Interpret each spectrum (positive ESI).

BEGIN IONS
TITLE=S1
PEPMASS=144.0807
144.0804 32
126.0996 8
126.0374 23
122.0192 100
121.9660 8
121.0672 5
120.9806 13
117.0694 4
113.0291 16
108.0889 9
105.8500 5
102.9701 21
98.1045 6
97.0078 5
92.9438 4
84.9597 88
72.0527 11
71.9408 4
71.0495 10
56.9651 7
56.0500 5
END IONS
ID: Best ion formula, uncertain: C10H10N+. This scan alone may not settle the call. Eluted at 0.9 min.

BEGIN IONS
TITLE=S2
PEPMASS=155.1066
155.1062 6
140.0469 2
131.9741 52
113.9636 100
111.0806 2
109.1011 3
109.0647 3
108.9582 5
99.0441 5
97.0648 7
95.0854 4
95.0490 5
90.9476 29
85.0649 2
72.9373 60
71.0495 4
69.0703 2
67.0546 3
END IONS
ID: Ion C9H15O2+, likely [M+H]+ of C9H14O2; structure open. Some main peaks are unassigned, so the spectrum may be mixed. Eluted at 0.9 min.

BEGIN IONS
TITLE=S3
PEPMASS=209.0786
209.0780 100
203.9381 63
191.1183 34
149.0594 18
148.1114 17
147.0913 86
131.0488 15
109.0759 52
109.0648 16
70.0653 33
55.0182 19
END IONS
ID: Low-mass fragments fit 109.0648 C7H9O+, 70.0653 C4H8N+, 55.0182 C3H3O+. Eluted at 1.1 min.

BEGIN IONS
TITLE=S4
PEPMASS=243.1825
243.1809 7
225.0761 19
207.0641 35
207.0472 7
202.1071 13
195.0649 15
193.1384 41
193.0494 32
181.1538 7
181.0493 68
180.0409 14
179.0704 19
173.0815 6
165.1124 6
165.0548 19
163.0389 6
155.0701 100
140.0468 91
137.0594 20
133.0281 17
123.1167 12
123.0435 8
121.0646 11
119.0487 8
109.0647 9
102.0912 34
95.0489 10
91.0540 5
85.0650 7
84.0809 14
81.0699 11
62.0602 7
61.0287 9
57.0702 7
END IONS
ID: Low-mass fragments fit 123.1167 C9H15+, 102.0912 C5H12NO+, 91.0540 C7H7+, 84.0809 C5H10N+, 81.0699 C6H9+, 62.0602 C2H8NO+, 57.0702 C4H9+. Eluted at 1.1 min.

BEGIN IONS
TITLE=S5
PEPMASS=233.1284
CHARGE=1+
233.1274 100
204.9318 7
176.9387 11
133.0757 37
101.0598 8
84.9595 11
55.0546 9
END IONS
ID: Ion C13H17N2O2+, likely [M+H]+ of C13H16N2O2; structure open. This scan alone may not settle the call. Eluted at 1.1 min.
Peak assignments: 233.1274 C13H17N2O2+ precursor | 133.0757 C8H9N2+ | 101.0598 C5H9O2+ | 55.0546 C4H7+
Structure candidates for C13H16N2O2 [M+H]+, most likely first: 2-(dimethylamino)-3-(1H-indol-3-yl)propanoic acid, CN(C)C(Cc1c[nH]c2ccccc12)C(=O)O, p=0.26 | none of these, p=0.74

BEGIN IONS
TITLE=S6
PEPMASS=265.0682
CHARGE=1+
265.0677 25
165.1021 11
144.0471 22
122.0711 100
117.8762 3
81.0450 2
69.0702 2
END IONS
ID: The ion is C11H14NaO6+. This ion alone may not settle the call. Eluted at 1.0 min.

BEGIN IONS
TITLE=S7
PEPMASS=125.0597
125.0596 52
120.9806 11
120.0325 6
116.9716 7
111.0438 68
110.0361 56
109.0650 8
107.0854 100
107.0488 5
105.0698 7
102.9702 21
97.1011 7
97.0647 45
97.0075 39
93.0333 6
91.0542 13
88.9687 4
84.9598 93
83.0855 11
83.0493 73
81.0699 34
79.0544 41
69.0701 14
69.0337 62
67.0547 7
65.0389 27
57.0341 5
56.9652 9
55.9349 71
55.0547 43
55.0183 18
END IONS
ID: Ion C7H9O2+, likely [M+H]+ of C7H8O2; structure open. Eluted at 0.8 min.
Peak assignments: 125.0596 C7H9O2+ precursor | 111.0438 C6H7O2+ (CH2 lost) | 110.0361 C6H6O2+• | 107.0488 C7H7O+ (H2O lost) | 97.0647 C6H9O+ (CO lost) | 93.0333 C6H5O+ (CH4O lost) | 83.0493 C5H7O+ (C2H2O lost) | 81.0699 C6H9+ (CO2 lost) | 79.0544 C6H7+ (CH2O2 lost) | 69.0701 C5H9+ (C2O2 lost) | 69.0337 C4H5O+ (C3H4O lost) | 67.0547 C5H7+ (C2H2O2 lost) | 65.0389 C5H5+ (C2H4O2 lost) | 57.0341 C3H5O+ (C4H4O lost) | 55.0547 C4H7+ (C3H2O2 lost) | 55.0183 C3H3O+ (C4H6O lost)

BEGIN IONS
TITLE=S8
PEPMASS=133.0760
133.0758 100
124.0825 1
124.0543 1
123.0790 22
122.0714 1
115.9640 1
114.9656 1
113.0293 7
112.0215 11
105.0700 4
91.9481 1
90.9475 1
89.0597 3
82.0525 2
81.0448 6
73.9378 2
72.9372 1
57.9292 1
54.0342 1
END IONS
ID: The ion is C8H9N2+. This scan alone may not settle the call. Eluted at 0.8 min.

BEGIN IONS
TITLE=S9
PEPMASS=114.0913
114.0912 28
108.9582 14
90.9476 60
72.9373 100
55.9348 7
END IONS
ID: Best ion formula, uncertain: C6H12NO+. Some main peaks are unassigned, so the spectrum may be mixed. Eluted at 0.9 min.

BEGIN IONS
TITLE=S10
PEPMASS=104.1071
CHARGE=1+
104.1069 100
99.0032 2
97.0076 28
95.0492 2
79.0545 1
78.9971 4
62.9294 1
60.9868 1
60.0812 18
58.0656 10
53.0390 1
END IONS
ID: The ion is C5H14NO+. Eluted at 0.7 min.

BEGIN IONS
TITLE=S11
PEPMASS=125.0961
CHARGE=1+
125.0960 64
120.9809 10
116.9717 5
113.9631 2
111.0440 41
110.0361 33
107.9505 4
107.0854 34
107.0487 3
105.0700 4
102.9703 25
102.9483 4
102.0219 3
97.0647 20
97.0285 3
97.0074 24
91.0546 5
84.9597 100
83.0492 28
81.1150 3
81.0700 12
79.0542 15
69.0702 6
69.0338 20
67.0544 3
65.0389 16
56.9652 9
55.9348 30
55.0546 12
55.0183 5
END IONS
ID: Best ion formula, uncertain: C8H13O+. Eluted at 0.8 min.

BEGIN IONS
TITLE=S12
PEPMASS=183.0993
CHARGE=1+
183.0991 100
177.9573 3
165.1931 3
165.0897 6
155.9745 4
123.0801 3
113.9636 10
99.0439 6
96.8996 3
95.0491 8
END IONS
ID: Likely inorganic or metal-containing ion. This scan alone may not settle the call. Eluted at 0.8 min.

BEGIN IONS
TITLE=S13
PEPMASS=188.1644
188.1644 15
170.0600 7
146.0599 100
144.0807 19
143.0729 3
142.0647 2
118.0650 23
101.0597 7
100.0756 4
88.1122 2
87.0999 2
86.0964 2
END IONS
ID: The ion is C10H22NO2+. Some main peaks are unassigned, so the spectrum may be mixed. Eluted at 1.0 min.

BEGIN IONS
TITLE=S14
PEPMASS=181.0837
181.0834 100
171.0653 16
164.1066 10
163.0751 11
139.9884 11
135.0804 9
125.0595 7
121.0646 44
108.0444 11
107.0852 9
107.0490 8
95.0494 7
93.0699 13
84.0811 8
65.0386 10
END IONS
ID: Low-mass fragments fit 125.0595 C7H9O2+, 108.0444 C6H6NO+, 107.0852 C8H11+, 107.0490 C7H7O+. Eluted at 0.9 min.

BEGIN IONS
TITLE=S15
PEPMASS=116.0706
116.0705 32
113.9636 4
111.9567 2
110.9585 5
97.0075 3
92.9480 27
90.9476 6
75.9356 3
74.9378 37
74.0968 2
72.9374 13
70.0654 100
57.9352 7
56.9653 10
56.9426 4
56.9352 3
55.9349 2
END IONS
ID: [M+H]+ of C5H9NO2, probably Proline, O=C(O)C1CCCN1. Likely class: Carboxylic acids and derivatives. This scan alone may not settle the call. Eluted at 0.9 min.
Peak assignments: 116.0705 C5H10NO2+ precursor | 70.0654 C4H8N+ pyrrolinium (proline/pyrrolidine immonium)
Structure candidates for C5H9NO2 [M+H]+, most likely first: Proline, O=C(O)C1CCCN1, p=0.76 | none of these, p=0.24

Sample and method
Source given for the study: environmental samples
Instrument: Q Exactive
Preparation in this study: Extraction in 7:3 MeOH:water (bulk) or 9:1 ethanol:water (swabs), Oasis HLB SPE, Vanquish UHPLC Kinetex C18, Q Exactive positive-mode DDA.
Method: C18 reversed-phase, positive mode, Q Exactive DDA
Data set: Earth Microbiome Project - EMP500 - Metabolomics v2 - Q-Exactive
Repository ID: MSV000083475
